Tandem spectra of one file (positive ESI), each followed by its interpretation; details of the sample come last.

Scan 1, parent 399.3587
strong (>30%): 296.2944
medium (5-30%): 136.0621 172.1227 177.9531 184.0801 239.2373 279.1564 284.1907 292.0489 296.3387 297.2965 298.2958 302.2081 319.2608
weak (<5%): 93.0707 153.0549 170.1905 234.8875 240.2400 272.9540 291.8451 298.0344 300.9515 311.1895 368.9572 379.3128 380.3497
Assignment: C23H47N2O3+; most likely C23H46N2O3 as [M+H]+. No structure assigned. tR 6.7 min.
Chance of each structure for C23H46N2O3 [M+H]+: pendecamaine, CCCCCCCCCCCCCCCC(=O)NCCC[N+](C)(C)CC(=O)[O-] (0.47) | none of these (0.53)
Assigned peaks: 93.0707: C7H9+ | 153.0549: C8H9O3+ | 170.1905: C11H24N+ | 239.2373: C16H31O+ | 296.2944: C19H38NO+

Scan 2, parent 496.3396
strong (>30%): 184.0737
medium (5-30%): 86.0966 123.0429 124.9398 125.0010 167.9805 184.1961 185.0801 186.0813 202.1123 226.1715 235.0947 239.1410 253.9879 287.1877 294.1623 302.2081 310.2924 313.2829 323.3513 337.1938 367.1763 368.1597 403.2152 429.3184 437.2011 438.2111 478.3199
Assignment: Ion formula probably C24H51NO7P+. Likely class: Glycerophospholipids. tR 6.7 min.
Assigned peaks: 86.0966: C5H12N+ | 123.0429: C7H7O2+ | 125.0010: C2H6O4P+ | 184.0737: C5H15NO4P+ | 185.0801: C9H13O4+ | 235.0947: C13H15O4+ | 239.1410: C10H24O4P+

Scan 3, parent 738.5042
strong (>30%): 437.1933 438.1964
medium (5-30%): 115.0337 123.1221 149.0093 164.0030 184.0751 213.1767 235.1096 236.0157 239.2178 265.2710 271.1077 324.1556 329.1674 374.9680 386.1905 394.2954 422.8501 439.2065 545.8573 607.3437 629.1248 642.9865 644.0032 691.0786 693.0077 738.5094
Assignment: Tentatively the lipid PE 34:2 (C39H74NO8P, [M+Na]+). tR 6.2 min.
Assigned peaks: 184.0751: C12H10NO+ | 738.5094: C39H74NNaO8P+ (precursor)

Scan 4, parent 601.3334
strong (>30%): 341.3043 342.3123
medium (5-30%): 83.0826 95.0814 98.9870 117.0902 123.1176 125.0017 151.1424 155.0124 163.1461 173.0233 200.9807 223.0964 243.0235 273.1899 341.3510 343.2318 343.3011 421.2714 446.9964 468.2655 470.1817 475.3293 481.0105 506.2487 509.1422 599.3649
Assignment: Tentatively the lipid LPI 18:0 (C27H53O12P, [M+H]+). tR 7.1 min.
Assigned peaks: 117.0902: C6H13O2+ | 123.1176: C9H15+ | 200.9807: C3H6O8P+ | 223.0964: C12H15O4+ | 341.3043: C21H41O3+ | 343.3011: C24H39O+ | 421.2714: C21H42O6P+ | 475.3293: C25H47O8+

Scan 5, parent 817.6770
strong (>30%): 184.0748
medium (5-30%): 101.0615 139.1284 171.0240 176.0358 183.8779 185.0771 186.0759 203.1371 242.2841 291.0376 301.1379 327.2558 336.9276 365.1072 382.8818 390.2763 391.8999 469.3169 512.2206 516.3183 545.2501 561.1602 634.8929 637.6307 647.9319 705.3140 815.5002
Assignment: Tentatively the lipid PC O-38:2 (C46H90NO7P, [M+NH4]+). tR 7.3 min.
Assigned peaks: 186.0759: C8H12NO4+ | 242.2841: C16H36N+ | 637.6307: C45H81O+

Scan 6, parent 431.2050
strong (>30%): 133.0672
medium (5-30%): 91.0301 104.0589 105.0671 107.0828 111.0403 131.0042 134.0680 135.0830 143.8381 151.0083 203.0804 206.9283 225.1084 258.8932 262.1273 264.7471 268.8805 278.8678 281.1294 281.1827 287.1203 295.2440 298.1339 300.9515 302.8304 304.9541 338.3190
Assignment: Ion formula probably C24H31O7+. A better scan would help confirm this. Some main peaks are unassigned, so the spectrum may be mixed. tR 5.9 min.

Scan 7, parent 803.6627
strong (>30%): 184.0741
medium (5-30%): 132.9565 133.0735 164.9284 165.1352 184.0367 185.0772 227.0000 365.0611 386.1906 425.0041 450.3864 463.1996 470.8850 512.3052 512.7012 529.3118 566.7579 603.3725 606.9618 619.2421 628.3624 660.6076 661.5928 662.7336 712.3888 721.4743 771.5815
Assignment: Ion formula probably C45H92N2O7P+. tR 7.5 min.
Assigned peaks: 184.0367: C4H11NO5P+ | 184.0741: C5H15NO4P+ | 660.6076: C39H83NO4P+

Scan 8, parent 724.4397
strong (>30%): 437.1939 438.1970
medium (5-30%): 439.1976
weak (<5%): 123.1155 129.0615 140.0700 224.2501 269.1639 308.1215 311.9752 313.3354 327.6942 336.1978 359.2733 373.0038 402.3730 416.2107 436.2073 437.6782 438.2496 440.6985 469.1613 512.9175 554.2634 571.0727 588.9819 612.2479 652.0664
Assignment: Tentative formulas, best first: C35H67NO12P+, score 0.22. tR 6.1 min.

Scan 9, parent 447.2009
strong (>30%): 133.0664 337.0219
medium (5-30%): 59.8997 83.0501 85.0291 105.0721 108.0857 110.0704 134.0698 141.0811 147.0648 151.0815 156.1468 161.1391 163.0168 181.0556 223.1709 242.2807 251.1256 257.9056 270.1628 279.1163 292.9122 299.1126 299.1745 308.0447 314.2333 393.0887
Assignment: Ion formula probably C24H31O8+. Some main peaks are unassigned, so the spectrum may be mixed. tR 5.4 min.

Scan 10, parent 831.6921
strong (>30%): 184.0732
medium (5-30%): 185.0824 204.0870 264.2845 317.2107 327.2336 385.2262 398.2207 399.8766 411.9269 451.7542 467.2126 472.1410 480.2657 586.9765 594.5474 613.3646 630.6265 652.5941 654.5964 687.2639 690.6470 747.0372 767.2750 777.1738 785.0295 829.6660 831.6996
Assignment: Probably SM 42:1;O3, C47H95N2O7P, as [M+H]+. A better scan would help confirm this. tR 7.2 min.
Assigned peaks: 184.0732: C5H15NO4P+ | 317.2107: C20H29O3+ | 327.2336: C22H31O2+ | 594.5474: C37H72NO4+ | 654.5964: C40H81NO3P+ | 690.6470: C41H89NO4P+ | 831.6996: C47H96N2O7P+ (precursor)

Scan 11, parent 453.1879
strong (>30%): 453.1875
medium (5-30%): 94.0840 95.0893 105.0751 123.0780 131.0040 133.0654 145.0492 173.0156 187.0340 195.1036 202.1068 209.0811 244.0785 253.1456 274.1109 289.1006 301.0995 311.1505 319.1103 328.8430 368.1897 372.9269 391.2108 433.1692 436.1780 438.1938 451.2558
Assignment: Ion formula probably C24H30NaO7+. Another ion of the same compound would help confirm this. tR 5.8 min.

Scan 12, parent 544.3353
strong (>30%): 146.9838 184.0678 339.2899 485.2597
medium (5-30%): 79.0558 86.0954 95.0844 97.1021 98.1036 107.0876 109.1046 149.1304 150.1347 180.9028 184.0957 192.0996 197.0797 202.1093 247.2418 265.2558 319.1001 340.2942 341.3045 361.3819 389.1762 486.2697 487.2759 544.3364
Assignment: Tentatively the lipid LPC 18:1 (C26H52NO7P, [M+Na]+). tR 6.8 min.
Assigned peaks: 86.0954: C5H12N+ | 97.1021: C7H13+ | 146.9838: C4H4O4P+ | 192.0996: C9H15NNaO2+ | 341.3045: C21H41O3+ | 487.2759: C23H45NaO7P+ loss of C3H7N | 544.3364: C26H52NNaO7P+ (precursor)

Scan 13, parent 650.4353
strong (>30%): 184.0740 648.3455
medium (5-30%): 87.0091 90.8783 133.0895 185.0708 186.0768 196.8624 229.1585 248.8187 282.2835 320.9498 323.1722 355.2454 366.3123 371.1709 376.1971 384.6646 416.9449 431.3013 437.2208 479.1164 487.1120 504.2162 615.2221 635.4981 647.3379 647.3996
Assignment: Tentatively the lipid PC 25:1;O (C33H64NO9P, [M+H]+). A better scan would help confirm this. tR 7.8 min.
Assigned peaks: 184.0740: C5H15NO4P+ | 229.1585: C16H21O+ | 355.2454: C20H35O5+ | 366.3123: C19H45NO3P+

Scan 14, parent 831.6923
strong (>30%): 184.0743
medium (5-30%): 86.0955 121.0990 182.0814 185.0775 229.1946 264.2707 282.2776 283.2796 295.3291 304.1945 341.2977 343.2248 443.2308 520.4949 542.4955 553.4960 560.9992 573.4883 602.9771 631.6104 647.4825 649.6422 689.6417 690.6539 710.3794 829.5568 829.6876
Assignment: Ion formula probably C47H96N2O7P+. tR 7.8 min.
Assigned peaks: 86.0955: C5H12N+ | 182.0814: C9H12NO3+ | 229.1946: C17H25+ | 264.2707: C18H34N+ | 282.2776: C18H36NO+ | 553.4960: C33H65N2O4+ | 690.6539: C41H89NO4P+

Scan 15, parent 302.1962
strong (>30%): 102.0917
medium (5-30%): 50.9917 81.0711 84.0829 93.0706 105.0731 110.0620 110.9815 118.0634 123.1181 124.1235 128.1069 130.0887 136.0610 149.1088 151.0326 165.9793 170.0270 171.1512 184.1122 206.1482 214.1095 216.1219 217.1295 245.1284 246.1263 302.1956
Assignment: Ion formula probably C15H28NO5+. tR 1.0 min.
Assigned peaks: 81.0711: C6H9+ | 93.0706: C7H9+ | 102.0917: C5H12NO+ | 123.1181: C9H15+ | 128.1069: C7H14NO+ | 136.0610: C4H10NO4+ | 184.1122: C13H14N+ | 216.1219: C10H18NO4+ loss of C5H10O | 302.1956: C15H28NO5+ (precursor)

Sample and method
Source given for the study: Homo sapiens
Acquired on: maXis
Preparation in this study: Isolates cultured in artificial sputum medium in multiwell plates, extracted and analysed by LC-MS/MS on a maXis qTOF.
Material: culture
Medium: artificial sputum medium
Data set: CF Strains ASM Media
